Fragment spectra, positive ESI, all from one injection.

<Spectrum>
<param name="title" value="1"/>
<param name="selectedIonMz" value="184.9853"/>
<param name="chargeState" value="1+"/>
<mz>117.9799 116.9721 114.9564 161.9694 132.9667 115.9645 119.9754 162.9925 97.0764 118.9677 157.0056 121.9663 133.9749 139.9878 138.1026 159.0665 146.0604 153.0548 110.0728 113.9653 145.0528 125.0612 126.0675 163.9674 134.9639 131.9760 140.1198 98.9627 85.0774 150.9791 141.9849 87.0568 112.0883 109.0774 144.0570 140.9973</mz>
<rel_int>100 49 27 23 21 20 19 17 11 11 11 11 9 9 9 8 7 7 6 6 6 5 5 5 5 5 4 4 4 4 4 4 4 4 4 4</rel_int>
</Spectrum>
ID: Reads as inorganic or metal-containing ion. Observed at 7.0 min.

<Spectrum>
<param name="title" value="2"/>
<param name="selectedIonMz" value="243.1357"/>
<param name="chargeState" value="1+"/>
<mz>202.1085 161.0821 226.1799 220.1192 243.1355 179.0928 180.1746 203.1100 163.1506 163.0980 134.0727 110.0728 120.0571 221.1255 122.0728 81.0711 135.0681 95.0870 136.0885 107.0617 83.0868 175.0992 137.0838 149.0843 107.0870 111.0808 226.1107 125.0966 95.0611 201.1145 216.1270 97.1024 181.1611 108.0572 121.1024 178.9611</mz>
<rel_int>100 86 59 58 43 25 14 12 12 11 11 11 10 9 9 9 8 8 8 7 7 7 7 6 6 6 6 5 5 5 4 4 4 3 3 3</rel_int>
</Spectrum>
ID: The ion is C12H15N6+. This ion alone may not settle the call. Observed at 7.0 min.

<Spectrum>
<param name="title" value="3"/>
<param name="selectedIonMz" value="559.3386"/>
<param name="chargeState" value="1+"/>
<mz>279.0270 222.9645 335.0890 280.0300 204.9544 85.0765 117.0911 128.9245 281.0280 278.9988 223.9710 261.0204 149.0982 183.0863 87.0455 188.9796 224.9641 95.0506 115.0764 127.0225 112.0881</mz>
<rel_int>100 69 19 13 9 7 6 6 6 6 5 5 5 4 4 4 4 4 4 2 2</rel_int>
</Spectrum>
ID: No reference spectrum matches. No formula scored well. Low-mass fragments fit 117.0911 C6H13O2+, 85.0765 C4H9N2+. Observed at 7.1 min.

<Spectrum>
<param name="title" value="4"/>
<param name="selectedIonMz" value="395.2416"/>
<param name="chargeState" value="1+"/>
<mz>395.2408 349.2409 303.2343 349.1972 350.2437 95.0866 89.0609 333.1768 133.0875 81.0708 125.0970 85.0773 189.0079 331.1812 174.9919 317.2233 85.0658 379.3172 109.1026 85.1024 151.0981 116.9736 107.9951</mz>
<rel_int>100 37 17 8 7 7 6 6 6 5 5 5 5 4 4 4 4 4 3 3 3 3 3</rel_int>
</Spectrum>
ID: Best ion formula, uncertain: C20H36NaO6+. This scan alone may not settle the call. Observed at 7.2 min.

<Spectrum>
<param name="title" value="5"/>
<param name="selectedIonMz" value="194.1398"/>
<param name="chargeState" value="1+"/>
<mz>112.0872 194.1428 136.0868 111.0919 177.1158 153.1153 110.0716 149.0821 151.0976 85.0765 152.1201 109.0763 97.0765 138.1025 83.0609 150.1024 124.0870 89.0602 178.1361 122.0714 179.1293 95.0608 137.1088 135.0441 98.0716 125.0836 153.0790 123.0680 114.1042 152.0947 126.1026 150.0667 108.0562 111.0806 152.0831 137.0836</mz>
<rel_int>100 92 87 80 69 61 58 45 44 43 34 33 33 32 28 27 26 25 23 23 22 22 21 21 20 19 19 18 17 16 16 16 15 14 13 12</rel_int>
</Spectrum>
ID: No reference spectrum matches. Ranked ion formulas (unconfirmed): C9H16N5+ (76% of fragment height). Top candidate: [M+H]+ of C9H15N5. Assuming C9H16N5+: peaks explained: 151.0976 C7H11N4+, 150.1024 C8H12N3+, 149.0821 C7H9N4+, 138.1025 C7H12N3+, 136.0868 C7H10N3+, 126.1026 C6H12N3+, 124.0870 C6H10N3+, 122.0714 C6H8N3+, 112.0872 C5H10N3+, 111.0919 C6H11N2+, 110.0716 C5H8N3+, 109.0763 C6H9N2+, 108.0562 C5H6N3+, 98.0716 C4H8N3+, 97.0765 C5H9N2+, 95.0608 C5H7N2+, 85.0765 C4H9N2+, 83.0609 C4H7N2+. Precursor loses C2H7N to 149.0821. Observed at 7.2 min.

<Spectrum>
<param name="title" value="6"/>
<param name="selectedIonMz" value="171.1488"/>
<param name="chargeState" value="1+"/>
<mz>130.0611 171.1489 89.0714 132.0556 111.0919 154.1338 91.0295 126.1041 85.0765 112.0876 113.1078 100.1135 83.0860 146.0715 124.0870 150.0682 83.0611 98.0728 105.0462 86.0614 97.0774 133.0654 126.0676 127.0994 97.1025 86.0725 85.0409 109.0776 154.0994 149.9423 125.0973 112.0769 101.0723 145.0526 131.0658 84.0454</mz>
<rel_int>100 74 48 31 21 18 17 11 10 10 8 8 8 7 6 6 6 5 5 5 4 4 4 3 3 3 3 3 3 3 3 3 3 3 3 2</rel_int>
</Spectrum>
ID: Best ion formula, uncertain: C9H19N2O+. The call may need more than this one scan. Observed at 7.3 min.

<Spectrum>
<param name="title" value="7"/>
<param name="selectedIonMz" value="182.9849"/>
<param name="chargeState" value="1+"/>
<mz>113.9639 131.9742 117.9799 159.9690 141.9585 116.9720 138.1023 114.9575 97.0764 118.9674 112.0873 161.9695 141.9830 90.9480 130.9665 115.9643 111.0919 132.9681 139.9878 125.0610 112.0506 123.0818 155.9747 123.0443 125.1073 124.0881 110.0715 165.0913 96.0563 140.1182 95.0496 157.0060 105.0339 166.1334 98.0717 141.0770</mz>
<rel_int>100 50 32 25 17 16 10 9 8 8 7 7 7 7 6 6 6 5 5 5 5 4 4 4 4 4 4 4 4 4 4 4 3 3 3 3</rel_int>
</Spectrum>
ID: Reads as inorganic or metal-containing ion. Observed at 7.4 min.

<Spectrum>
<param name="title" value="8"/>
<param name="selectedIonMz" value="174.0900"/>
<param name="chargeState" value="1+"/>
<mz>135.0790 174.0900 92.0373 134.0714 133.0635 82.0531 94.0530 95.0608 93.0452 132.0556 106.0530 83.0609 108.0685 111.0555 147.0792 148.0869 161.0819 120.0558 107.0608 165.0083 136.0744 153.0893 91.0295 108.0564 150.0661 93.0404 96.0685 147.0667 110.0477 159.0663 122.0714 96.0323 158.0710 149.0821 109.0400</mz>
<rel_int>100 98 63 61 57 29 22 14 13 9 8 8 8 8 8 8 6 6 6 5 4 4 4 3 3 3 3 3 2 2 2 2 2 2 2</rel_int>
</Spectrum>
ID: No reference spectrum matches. No formula scored well. Low-mass fragments fit 161.0819 C8H9N4+, 134.0714 C7H8N3+, 132.0556 C7H6N3+, 120.0558 C6H6N3+, 107.0608 C6H7N2+, 95.0608 C5H7N2+. Observed at 7.4 min.

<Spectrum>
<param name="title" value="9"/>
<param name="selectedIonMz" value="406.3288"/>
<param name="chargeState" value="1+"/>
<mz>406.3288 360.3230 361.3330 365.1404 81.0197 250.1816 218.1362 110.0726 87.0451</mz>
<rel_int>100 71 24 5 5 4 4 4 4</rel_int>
<ion>"precursor" "C22H43NNaO+ (loss of CH2O2)" "" "" "" "" "" "" ""</ion>
</Spectrum>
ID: Best ion formula, uncertain: C23H45NNaO3+. This scan alone may not settle the call. Observed at 7.4 min.

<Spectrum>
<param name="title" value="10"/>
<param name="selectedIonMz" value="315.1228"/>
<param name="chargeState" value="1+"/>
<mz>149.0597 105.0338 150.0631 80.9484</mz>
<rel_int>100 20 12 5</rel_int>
<ion>"C9H9O2+" "C7H5O+" "" ""</ion>
</Spectrum>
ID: [M+H]+ of C18H18O5; best candidate, uncertain: Diethylene glycol dibenzoate, O=C(OCCOCCOC(=O)c1ccccc1)c1ccccc1. Observed at 7.5 min.
Ranked candidates for C18H18O5 [M+H]+: 57% Diethylene glycol dibenzoate, O=C(OCCOCCOC(=O)c1ccccc1)c1ccccc1; 43% not listed

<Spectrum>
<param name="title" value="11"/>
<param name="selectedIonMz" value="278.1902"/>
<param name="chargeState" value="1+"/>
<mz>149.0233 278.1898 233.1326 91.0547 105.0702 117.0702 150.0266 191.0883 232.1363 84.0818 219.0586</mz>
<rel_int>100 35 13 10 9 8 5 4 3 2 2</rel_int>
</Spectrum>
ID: The ion is C20H24N+. Much of the strong signal is not assigned to this ion. Observed at 7.5 min.

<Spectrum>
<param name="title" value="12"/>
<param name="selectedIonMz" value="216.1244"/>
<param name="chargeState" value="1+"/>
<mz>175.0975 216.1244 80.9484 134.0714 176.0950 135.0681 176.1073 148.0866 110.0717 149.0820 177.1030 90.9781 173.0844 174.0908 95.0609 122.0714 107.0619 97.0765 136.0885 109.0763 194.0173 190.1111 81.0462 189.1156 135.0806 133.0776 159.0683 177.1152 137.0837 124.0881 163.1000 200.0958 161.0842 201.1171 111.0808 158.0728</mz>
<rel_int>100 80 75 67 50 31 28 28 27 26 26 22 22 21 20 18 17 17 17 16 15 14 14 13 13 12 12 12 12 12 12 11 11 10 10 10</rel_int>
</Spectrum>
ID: Best ion formula, uncertain: C11H14N5+. The call may need more than this one scan. Observed at 7.5 min.

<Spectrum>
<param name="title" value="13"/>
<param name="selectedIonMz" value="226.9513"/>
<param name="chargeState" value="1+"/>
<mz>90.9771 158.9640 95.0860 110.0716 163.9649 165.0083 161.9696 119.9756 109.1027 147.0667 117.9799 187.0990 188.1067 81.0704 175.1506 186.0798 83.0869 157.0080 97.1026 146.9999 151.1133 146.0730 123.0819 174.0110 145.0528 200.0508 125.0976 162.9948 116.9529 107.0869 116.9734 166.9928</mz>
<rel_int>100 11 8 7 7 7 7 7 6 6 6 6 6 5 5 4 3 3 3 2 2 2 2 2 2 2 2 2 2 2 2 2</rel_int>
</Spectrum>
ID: Likely salt cluster ion: C3HO4F3Na3+. This scan alone may not settle the call. Observed at 7.5 min.

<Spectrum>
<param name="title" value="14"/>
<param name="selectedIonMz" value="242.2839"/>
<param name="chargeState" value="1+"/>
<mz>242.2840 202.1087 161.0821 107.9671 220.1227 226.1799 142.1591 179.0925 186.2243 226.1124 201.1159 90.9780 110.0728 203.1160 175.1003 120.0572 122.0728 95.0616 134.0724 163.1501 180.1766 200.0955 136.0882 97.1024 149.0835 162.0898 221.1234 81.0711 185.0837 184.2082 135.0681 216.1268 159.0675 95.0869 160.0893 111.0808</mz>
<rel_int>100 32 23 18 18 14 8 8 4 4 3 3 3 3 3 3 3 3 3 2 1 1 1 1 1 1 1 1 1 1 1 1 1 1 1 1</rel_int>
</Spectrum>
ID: Best ion formula, uncertain: C16H36N+. Much of the strong signal is not assigned to this ion. Observed at 7.5 min.

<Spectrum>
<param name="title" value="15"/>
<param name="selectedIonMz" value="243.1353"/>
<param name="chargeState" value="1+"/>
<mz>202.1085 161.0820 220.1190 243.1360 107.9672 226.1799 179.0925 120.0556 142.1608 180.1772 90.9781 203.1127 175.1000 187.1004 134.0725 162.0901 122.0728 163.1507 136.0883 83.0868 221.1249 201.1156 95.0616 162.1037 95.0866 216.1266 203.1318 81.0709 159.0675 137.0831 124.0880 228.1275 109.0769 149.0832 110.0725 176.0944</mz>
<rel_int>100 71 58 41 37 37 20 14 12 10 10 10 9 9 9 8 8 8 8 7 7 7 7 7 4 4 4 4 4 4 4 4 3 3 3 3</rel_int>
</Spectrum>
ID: The ion is C12H15N6+. This ion alone may not settle the call. Observed at 7.5 min.

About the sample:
Source given for the study: drinking fountain
MS platform: Q Exactive
Preparation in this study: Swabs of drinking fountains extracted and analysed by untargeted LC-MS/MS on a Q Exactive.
This injection: setting: public drinking fountain; material: drinking fountain swab
Study: Wide MS Course Human Habitat Group 5
